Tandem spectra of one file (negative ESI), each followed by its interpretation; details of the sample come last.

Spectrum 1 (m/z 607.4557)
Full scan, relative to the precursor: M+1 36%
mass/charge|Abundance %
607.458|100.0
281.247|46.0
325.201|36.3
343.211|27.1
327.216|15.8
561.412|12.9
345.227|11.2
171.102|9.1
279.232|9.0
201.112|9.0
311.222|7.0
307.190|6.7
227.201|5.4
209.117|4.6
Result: Tentative composition C36H63O7-. Observed at 182 s. Energy setting: 35.
Peaks:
  m/z 171.102 C9H15O3-
  m/z 201.112 C10H17O4-
  m/z 209.117 C12H17O3-
  m/z 227.201 C14H27O2-
  m/z 279.232 C18H31O2-
  m/z 281.247 C18H33O2-
  m/z 307.190 C18H27O4-
  m/z 311.222 C18H31O4-
  m/z 325.201 C18H29O5-
  m/z 327.216 C18H31O5-
  m/z 343.211 C18H31O6-
  m/z 345.227 C18H33O6-
  m/z 561.412 C34H57O6- loss of C2H6O
  m/z 607.458 C36H63O7- (precursor)

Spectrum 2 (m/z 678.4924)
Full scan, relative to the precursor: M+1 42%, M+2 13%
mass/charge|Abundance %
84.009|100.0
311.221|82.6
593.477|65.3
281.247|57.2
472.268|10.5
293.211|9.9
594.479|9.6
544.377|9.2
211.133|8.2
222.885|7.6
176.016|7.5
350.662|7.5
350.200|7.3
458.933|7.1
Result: Formula candidates: C39H68NO8- (score 0.64, explains 63%). If right, neutral C39H69NO8, [M-H]-. Under C39H68NO8-: fragments: 593.477 C36H65O6-, 311.221 C18H31O4-, 293.211 C18H29O3-, 281.247 C18H33O2-, 211.133 C12H19O3-, 84.009 C3H2NO2-. Observed at 199 s. Energy setting: 35.

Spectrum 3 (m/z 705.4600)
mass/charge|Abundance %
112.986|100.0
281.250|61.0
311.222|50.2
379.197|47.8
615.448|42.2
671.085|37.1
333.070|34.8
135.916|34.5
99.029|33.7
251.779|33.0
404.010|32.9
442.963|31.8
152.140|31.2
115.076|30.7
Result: Composition C38H64F3O8-; not identified further. This ion alone may not settle the call. Observed at 201 s. Energy setting: 35.

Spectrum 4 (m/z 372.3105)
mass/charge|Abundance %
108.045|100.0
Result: Formula candidates: C21H42NO4- (score 0.70, explains 65%). If right, neutral C21H43NO4, [M-H]-. The spectrum may be mixed. Observed at 212 s. Energy setting: 35.

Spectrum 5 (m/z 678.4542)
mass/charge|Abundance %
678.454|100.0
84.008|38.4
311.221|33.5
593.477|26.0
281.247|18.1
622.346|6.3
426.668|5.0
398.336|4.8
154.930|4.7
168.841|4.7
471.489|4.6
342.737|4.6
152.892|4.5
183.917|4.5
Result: Formula candidates: C38H65NO7P- (score 0.23, explains 59%). The spectrum may be mixed. Observed at 217 s. Energy setting: 35.

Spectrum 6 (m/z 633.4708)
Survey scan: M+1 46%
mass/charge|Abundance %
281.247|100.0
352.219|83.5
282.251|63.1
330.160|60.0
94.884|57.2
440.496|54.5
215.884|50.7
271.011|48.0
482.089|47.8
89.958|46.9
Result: Tentative composition C38H65O7-. This ion alone may not settle the call. Much of the strong signal is not assigned to this ion. Observed at 226 s. Energy setting: 35.

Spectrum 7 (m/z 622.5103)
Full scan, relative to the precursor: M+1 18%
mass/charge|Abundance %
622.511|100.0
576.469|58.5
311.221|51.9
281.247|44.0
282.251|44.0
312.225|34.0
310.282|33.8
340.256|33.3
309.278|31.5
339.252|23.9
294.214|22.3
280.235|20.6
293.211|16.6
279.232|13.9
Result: Ion C38H69O6-, likely [M-H]- of C38H70O6; structure open. The selected precursor is its M+1 isotope peak. Observed at 243 s. Energy setting: 35.

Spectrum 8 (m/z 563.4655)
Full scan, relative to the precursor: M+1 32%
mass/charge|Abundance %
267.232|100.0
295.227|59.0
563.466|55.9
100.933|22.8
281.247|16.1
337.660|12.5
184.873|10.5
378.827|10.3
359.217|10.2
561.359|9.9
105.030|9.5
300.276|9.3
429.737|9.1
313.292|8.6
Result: Tentative composition C35H63O5-. Observed at 245 s. Energy setting: 35.
Peaks:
  m/z 267.232 C17H31O2-
  m/z 281.247 C18H33O2-
  m/z 295.227 C18H31O3-
  m/z 563.466 C35H63O5- (precursor)

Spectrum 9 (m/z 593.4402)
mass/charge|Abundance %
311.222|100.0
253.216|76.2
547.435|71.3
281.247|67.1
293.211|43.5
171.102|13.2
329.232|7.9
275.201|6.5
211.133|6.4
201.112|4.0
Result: Tentative composition C33H62NaO7-. This ion alone may not settle the call. The spectrum may be mixed. Observed at 246 s. Energy setting: 35.
Peaks:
  m/z 171.102 C9H15O3-
  m/z 201.112 C10H17O4-
  m/z 547.435 C32H60NaO5- loss of CH2O2

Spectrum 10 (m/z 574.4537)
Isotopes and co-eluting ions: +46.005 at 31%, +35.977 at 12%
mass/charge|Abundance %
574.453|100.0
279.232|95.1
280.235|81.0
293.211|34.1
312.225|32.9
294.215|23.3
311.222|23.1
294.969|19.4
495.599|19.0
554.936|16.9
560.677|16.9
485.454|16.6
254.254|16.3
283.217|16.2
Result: Composition C36H61O5-; not identified further. The selected precursor is its M+1 isotope peak. Observed at 247 s. Energy setting: 35.

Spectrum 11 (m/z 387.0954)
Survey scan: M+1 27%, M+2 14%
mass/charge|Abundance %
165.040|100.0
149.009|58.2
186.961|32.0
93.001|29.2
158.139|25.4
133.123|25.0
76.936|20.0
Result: No annotation. Observed at 253 s. Energy setting: 35.

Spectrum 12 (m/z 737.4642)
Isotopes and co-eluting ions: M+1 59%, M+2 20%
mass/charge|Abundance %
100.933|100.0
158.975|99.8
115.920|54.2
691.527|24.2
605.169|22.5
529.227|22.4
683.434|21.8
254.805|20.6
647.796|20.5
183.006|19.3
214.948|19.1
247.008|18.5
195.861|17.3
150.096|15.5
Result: Losses from the precursor: 3 H2O to 683.434. Observed at 258 s. Energy setting: 35.

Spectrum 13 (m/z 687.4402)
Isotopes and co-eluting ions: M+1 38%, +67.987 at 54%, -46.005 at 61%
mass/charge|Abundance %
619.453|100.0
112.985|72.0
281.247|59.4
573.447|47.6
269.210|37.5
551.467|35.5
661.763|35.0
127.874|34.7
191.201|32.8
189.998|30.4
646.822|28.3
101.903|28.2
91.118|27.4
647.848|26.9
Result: Composition C38H62F3O7-; not identified further. This ion alone may not settle the call. Observed at 259 s. Energy setting: 35.

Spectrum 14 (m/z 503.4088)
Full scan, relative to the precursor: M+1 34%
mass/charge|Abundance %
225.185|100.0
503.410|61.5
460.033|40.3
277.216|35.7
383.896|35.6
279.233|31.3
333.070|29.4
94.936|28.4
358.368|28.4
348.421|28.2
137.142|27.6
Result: Tentative composition C32H55O4-. Observed at 265 s. Energy setting: 35.

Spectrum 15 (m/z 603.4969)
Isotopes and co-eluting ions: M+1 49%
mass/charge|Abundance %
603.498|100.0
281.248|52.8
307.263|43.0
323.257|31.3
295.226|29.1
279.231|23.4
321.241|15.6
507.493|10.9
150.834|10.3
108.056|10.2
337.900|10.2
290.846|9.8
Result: Tentative composition C38H67O5-. Observed at 269 s. Energy setting: 35.
Peaks:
  m/z 279.231 C18H31O2-
  m/z 281.248 C18H33O2-
  m/z 295.226 C18H31O3-
  m/z 307.263 C20H35O2-
  m/z 321.241 C20H33O3-
  m/z 323.257 C20H35O3-
  m/z 507.493 C37H63- loss of CH4O5
  m/z 603.498 C38H67O5- (precursor)

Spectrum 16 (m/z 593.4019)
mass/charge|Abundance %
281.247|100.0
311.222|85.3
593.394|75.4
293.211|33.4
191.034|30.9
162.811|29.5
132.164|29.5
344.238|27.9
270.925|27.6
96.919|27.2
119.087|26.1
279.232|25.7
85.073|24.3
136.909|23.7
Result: Formula candidates: C34H57O8- (score 0.18, explains 53%); C29H57N2O10- (score 0.15, explains 53%). The spectrum may be mixed. Observed at 272 s. Energy setting: 35.

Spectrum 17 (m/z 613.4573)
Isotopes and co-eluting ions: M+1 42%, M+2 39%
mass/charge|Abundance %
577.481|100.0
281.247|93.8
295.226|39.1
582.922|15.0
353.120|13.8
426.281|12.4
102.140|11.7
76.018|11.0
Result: Ion C36H66ClO5-, likely [M+Cl]- of C36H66O5; structure open. Likely class: Fatty Acyls. This ion alone may not settle the call. Observed at 273 s. Energy setting: 35.
Peaks:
  m/z 281.247 C18H33O2-
  m/z 295.226 C18H31O3-
  m/z 577.481 C36H65O5- loss of HCl

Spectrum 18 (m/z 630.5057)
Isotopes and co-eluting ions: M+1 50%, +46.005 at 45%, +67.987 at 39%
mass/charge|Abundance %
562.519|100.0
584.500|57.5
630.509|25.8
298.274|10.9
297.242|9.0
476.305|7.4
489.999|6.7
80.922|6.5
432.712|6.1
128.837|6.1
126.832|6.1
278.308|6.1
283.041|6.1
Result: Reads as inorganic or metal-containing ion. Observed at 281 s. Energy setting: 35.

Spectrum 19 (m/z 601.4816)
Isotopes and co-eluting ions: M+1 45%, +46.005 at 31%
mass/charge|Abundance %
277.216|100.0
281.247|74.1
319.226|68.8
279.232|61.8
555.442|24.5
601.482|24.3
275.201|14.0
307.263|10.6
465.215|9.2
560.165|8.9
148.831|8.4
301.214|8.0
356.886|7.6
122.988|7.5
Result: Composition C38H65O5-; not identified further. A better scan would help confirm this. Observed at 300 s. Energy setting: 35.
Peaks:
  m/z 275.201 C18H27O2-
  m/z 277.216 C18H29O2-
  m/z 279.232 C18H31O2-
  m/z 281.247 C18H33O2-
  m/z 301.214 C20H29O2-
  m/z 307.263 C20H35O2-
  m/z 319.226 C20H31O3-
  m/z 555.442 C36H59O4- loss of C2H6O
  m/z 601.482 C38H65O5- (precursor)

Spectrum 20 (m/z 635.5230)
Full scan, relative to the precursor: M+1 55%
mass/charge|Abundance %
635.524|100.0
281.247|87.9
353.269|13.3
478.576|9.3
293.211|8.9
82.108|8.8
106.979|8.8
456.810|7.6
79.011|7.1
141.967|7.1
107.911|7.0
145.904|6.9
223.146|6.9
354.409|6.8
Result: Tentative composition C39H71O6-. Observed at 300 s. Energy setting: 35.
Peaks:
  m/z 281.247 C18H33O2-
  m/z 293.211 C18H29O3-
  m/z 353.269 C21H37O4-
  m/z 635.524 C39H71O6- (precursor)

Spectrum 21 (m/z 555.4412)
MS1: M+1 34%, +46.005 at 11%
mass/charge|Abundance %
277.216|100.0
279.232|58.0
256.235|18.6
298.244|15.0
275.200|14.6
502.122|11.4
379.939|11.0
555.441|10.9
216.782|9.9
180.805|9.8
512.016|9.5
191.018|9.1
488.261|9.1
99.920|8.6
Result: Tentative composition C36H59O4-. A better scan would help confirm this. Observed at 303 s. Energy setting: 35.
Peaks:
  m/z 275.200 C18H27O2-
  m/z 277.216 C18H29O2-
  m/z 279.232 C18H31O2-
  m/z 555.441 C36H59O4- (precursor)

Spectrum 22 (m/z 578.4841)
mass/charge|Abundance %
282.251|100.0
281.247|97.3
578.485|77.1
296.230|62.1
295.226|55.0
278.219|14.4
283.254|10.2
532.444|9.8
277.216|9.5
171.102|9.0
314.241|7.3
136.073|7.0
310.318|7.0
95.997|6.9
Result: Tentative composition C36H65O5-. The selected precursor is its M+1 isotope peak. Observed at 303 s. Energy setting: 35.

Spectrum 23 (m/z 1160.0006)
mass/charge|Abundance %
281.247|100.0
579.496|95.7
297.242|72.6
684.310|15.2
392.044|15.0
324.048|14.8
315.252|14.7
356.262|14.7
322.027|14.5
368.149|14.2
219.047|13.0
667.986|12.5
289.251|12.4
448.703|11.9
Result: Tentative composition C72H135O10-. This ion alone may not settle the call. Observed at 305 s. Energy setting: 35.
Peaks:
  m/z 281.247 C18H33O2-
  m/z 289.251 C20H33O-
  m/z 297.242 C18H33O3-
  m/z 315.252 C18H35O4-

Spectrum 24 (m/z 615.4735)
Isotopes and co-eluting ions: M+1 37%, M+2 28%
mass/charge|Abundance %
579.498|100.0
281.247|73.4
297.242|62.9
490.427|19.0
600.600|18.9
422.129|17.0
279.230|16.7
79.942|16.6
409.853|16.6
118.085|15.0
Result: Tentative composition C36H68ClO5-. This ion alone may not settle the call. Observed at 305 s. Energy setting: 35.
Peaks:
  m/z 279.230 C18H31O2-
  m/z 281.247 C18H33O2-
  m/z 297.242 C18H33O3-
  m/z 579.498 C36H67O5- loss of HCl

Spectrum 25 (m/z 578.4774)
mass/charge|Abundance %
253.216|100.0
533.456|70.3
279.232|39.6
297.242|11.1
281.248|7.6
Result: Tentative composition C35H64NO5-. A better scan would help confirm this. The spectrum may be mixed. Observed at 363 s. Energy setting: 35.
Peaks:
  m/z 253.216 C16H29O2-
  m/z 279.232 C18H31O2-
  m/z 281.248 C18H33O2-
  m/z 297.242 C18H33O3-
  m/z 533.456 C34H61O4- loss of CH3NO

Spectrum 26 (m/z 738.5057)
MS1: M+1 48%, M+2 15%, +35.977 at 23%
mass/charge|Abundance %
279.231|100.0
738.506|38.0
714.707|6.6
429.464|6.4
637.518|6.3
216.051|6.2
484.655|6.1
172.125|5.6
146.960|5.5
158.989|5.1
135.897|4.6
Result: Probably PE 36:4, C41H74NO8P, as [M-H]-. Observed at 369 s. Energy setting: 35.
Peaks:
  m/z 279.231 C18H31O2-
  m/z 738.506 C41H73NO8P- (precursor)

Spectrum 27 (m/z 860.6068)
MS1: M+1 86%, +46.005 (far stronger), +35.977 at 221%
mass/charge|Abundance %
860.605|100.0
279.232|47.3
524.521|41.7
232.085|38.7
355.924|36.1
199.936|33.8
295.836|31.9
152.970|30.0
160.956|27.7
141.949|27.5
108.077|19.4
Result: Composition C46H86NO13-; not identified further. This ion alone may not settle the call. Observed at 383 s. Energy setting: 35.

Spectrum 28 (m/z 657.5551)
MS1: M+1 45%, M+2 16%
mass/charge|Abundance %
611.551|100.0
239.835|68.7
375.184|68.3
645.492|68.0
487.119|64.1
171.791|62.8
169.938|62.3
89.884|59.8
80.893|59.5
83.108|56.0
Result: Reads as inorganic or metal-containing ion. Observed at 386 s. Energy setting: 35.

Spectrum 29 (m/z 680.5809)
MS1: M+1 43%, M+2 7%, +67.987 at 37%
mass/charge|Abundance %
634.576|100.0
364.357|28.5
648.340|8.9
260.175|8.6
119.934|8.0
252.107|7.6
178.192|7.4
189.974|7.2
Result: Tentative composition C41H78NO6-. Observed at 404 s. Energy setting: 35.
Peaks:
  m/z 364.357 C24H46NO-
  m/z 634.576 C40H76NO4- loss of CH2O2

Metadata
Species: Homo sapiens
Mass spectrometer: Obitrap ID-X Tribrid
Sample: clinical group: deceased body donor; method: HILIC, negative ESI, metabolomics; time: 872 days post-mortem; material: tibial bone; decomposition stage: Skeletonised
Data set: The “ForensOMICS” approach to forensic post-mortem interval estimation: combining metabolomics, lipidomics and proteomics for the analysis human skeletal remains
